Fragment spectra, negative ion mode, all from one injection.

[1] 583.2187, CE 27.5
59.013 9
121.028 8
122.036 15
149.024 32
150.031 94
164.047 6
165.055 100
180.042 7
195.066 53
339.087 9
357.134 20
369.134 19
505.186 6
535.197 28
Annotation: Small ions: 150.031 C6H4N3O2-, 122.036 C5H4N3O-.

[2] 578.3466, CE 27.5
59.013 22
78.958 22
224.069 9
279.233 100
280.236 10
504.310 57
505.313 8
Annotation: Tentatively the lipid LPC 18:2 (C26H50NO7P, [M+CH3COO]-).
Peak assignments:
- 224.069 = C7H15NO5P-
- 279.233 = C18H31O2-
- 504.310 = C25H47NO7P- loss of C3H6O2

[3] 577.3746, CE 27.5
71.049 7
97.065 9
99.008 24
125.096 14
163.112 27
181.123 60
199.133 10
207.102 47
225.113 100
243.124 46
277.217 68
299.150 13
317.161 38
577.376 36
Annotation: Likely formula C33H54O8 ([M-H]-, ion C33H53O8-). Class: Fatty Acyls.
Peak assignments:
- 125.096 = C8H13O-
- 163.112 = C11H15O-
- 181.123 = C11H17O2-
- 199.133 = C11H19O3-
- 207.102 = C12H15O3-
- 225.113 = C12H17O4-
- 243.124 = C12H19O5-
- 277.217 = C18H29O2-
- 299.150 = C15H23O6-
- 317.161 = C15H25O7-
- 577.376 = C33H53O8- precursor

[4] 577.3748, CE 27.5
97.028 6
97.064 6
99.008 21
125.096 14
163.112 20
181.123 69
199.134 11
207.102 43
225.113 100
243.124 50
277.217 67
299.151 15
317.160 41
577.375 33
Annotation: Likely formula C33H54O8 ([M-H]-, ion C33H53O8-). Class: Fatty Acyls.
Peak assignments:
- 163.112 = C11H15O-
- 181.123 = C11H17O2-
- 199.134 = C11H19O3-
- 207.102 = C12H15O3-
- 225.113 = C12H17O4-
- 243.124 = C12H19O5-
- 277.217 = C18H29O2-
- 299.151 = C15H23O6-
- 317.160 = C15H25O7-
- 577.375 = C33H53O8- precursor

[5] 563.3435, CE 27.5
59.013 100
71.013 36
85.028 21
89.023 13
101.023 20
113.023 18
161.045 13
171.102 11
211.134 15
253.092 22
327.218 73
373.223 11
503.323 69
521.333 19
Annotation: Precursor loses C2H2O to 521.333, C2H4O2 to 503.323.

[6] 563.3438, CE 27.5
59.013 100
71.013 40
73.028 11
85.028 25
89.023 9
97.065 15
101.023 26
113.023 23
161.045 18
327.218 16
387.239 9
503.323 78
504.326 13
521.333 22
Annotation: Precursor loses C2H2O to 521.333, C2H4O2 to 503.323.

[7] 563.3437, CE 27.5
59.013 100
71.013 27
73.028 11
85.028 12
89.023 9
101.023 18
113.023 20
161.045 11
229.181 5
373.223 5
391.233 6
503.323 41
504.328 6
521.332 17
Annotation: Precursor loses C2H2O to 521.332, C2H4O2 to 503.323.

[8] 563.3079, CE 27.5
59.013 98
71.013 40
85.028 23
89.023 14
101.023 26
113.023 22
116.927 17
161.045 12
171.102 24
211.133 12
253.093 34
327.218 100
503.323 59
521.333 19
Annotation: Formula candidates: C28H43N4O8-, score 0.12.

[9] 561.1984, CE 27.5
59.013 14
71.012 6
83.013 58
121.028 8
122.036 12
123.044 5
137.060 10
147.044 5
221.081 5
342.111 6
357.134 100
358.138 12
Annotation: Small ions: 122.036 C5H4N3O-. Formula candidates: C29H29N4O8-, score 0.11.

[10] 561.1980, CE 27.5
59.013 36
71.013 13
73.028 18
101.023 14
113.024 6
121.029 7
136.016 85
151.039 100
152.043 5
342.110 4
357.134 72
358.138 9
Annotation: Unknown.

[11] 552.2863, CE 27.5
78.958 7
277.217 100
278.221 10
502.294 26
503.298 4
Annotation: Tentatively the lipid LPC 18:3 (C26H48NO7P, [M+Cl]-).
Peak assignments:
- 277.217 = C18H29O2-

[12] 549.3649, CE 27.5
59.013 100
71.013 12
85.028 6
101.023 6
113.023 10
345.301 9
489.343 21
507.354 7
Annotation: Precursor loses C2H4O2 to 489.343. Formula candidates: C29H49N4O6-, score 0.14.

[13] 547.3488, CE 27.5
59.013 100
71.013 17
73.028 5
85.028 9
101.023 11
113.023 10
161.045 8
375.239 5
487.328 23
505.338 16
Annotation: Precursor loses C2H2O to 505.338, C2H4O2 to 487.328.

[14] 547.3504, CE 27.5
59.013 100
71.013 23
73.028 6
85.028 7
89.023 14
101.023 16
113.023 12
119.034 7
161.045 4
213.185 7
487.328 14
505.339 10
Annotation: Formula candidates: C29H47N4O6-, score 0.09.

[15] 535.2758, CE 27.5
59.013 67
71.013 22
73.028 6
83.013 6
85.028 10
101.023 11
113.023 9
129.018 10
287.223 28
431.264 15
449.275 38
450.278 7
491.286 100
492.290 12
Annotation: Precursor loses CO2 to 491.286, C3H2O3 to 449.275.

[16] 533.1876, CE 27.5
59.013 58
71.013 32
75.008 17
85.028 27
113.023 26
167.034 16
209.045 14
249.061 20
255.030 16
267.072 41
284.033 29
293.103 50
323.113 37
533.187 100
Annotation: Ion formula probably C23H33O14-.

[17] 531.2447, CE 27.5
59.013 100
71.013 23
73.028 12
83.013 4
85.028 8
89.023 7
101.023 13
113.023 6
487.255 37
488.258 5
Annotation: Ion formula probably C25H39O12-. This spectrum alone may not be enough to confirm it.

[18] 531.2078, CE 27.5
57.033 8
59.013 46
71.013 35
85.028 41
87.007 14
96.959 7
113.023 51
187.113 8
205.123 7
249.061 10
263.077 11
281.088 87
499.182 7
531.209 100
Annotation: Likely formula C24H36O13 ([M-H]-, ion C24H35O13-).

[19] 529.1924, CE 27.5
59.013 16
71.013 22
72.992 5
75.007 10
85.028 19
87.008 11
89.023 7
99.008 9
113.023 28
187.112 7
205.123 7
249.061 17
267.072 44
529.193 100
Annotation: Unassigned.

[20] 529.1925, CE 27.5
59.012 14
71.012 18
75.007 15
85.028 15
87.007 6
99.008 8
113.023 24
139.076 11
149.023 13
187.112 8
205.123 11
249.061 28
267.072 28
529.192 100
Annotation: Not annotated.

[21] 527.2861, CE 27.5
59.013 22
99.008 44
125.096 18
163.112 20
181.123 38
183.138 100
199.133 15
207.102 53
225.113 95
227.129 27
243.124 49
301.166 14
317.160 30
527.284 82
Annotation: Ion formula probably C27H43O10-.
Peak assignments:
- 163.112 = C11H15O-
- 181.123 = C11H17O2-
- 183.138 = C11H19O2-
- 199.133 = C11H19O3-
- 207.102 = C12H15O3-
- 225.113 = C12H17O4-
- 227.129 = C12H19O4-
- 243.124 = C12H19O5-
- 301.166 = C15H25O6-
- 317.160 = C15H25O7-
- 527.284 = C27H43O10- precursor

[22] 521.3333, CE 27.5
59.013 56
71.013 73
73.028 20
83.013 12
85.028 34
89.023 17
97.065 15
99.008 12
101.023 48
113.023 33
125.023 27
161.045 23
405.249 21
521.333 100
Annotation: Formula candidates: C27H45N4O6-, score 0.22.

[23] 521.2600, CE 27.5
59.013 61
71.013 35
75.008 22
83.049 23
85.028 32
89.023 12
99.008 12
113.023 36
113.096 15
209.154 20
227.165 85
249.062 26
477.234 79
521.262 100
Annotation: Ion formula probably C24H41O12-. This spectrum alone may not be enough to confirm it.

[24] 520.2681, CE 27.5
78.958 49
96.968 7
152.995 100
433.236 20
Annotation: Ion formula probably C24H43NO9P-. This spectrum alone may not be enough to confirm it.
Peak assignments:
- 152.995 = C3H6O5P-
- 433.236 = C21H38O7P- loss of C3H5NO2

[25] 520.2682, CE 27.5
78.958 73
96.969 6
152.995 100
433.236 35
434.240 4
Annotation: Ion formula probably C24H43NO9P-. This spectrum alone may not be enough to confirm it.
Peak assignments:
- 152.995 = C3H6O5P-
- 433.236 = C21H38O7P- loss of C3H5NO2

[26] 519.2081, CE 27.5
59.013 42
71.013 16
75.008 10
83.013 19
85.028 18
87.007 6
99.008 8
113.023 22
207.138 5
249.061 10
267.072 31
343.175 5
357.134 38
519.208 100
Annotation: Unassigned.

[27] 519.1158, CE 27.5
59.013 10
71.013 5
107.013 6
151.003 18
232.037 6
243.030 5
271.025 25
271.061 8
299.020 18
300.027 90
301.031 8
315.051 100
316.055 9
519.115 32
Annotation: Tentatively COc1cc(-c2oc3cc(O)cc(O)c3c(=O)c2OC2OC(CO)C(O)C(OC(C)=O)C2O)ccc1O or a related isomer (C24H24O13, [M-H]-). Class: Flavonoids.
Peak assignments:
- 243.030 = C13H7O5-
- 271.061 = C15H11O5-
- 300.027 = C15H8O7-•
- 315.051 = C16H11O7-
- 519.115 = C24H23O13- precursor

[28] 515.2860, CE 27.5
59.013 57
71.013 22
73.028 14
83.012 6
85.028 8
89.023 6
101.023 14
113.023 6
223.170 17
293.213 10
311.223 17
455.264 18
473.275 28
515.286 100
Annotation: Precursor loses C2H2O to 473.275, C2H4O2 to 455.264.

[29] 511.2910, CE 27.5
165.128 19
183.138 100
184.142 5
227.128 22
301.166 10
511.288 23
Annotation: Ion formula probably C27H43O9-.
Peak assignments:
- 165.128 = C11H17O-
- 183.138 = C11H19O2-
- 227.128 = C12H19O4-
- 301.166 = C15H25O6-
- 511.288 = C27H43O9- precursor

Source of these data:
Species named by the depositors: Sesbania cannabina
MS platform: Q Exactive
Project: Reference metabolome of Sesbania cannabina, several tissues, redundant spectra removed
